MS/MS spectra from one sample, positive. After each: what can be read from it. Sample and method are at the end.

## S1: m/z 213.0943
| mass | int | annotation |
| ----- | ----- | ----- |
| 57.0703 | 1.000 | C4H9+ |
| 61.0110 | 0.159 | C2H5S+ |
| 81.0336 | 0.589 | C5H5O+ |
| 85.0648 | 0.631 | C5H9O+ |
| 87.0264 | 0.023 |  |
| 95.0854 | 0.030 |  |
| 109.1008 | 0.028 |  |
| 119.0851 | 0.021 |  |
| 129.0368 | 0.065 | C6H9OS+ (loss of C5H8O) |
| 133.0680 | 0.394 | C6H13OS+ (loss of C5H4O) |
| 137.0957 | 0.033 |  |
| 165.0910 | 0.057 | C10H13O2+ (loss of CH4S) |
| 166.0986 | 0.079 |  |
| 185.0996 | 0.125 | C10H17OS+ (loss of CO) |
| 213.0944 | 0.136 | C11H17O2S+ (precursor) |
Assignment: Tentative composition C11H17O2S+. Estimated probability 0.72. Observed at 187 s.

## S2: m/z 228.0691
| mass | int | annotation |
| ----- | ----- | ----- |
| 53.9577 | 0.045 |  |
| 103.9634 | 0.053 |  |
| 111.0265 | 0.062 | C6H7S+ |
| 128.0531 | 0.110 | C6H10NS+ |
| 139.9219 | 0.063 |  |
| 154.0684 | 0.117 | C8H12NS+ (loss of C2H2O3) |
| 164.0526 | 0.065 | C9H10NS+ (loss of CH2O2 + H2O) |
| 182.0633 | 0.289 | C9H12NOS+ (loss of CH2O2) |
| 186.1321 | 0.050 |  |
| 210.0583 | 0.080 | C10H12NO2S+ (loss of H2O) |
| 221.8615 | 0.054 |  |
| 228.0688 | 1.000 | C10H14NO3S+ (precursor) |
Assignment: Tentative composition C10H14NO3S+. Estimated probability 0.71. Observed at 236 s.

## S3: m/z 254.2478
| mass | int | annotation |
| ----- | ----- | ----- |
| 56.9546 | 0.029 |  |
| 75.0593 | 0.041 |  |
| 86.0600 | 0.155 | C4H8NO+ |
| 100.0757 | 0.169 | C5H10NO+ |
| 103.8578 | 0.037 |  |
| 133.9160 | 0.044 |  |
| 141.1598 | 0.041 |  |
| 231.2358 | 0.045 |  |
| 254.2477 | 1.000 | C16H32NO+ (precursor) |
Assignment: Tentative composition C16H32NO+. Estimated probability 0.85. Observed at 307 s.

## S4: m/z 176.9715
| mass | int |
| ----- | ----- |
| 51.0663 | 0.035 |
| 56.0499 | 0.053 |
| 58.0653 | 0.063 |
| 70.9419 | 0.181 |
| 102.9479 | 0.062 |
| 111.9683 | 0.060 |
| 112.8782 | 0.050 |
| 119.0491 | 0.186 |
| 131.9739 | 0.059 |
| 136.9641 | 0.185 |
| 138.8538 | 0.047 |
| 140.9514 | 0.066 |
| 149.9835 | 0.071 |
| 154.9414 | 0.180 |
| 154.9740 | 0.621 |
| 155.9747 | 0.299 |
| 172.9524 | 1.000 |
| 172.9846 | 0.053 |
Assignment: Likely inorganic or metal-containing ion. Estimated probability 0.80. Observed at 726 s.

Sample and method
Species: Mus musculus
Mass spectrometer: Q Exactive
Preparation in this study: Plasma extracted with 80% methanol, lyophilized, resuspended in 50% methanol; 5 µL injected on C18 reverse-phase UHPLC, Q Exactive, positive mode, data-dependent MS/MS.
Time: day 64
Setting: normal light:dark cycle
Latitude and longitude as deposited: 40.10 N, 107.25 W
Method: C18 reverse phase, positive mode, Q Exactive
Strain: C57BL/6N
Social defeat: no (home cage control)
Material: blood plasma
Treatment: heat-killed Mycobacterium vaccae immunization
Dataset: ONR Primary - plasma
Tags: GNPS, sleep, metabolomics
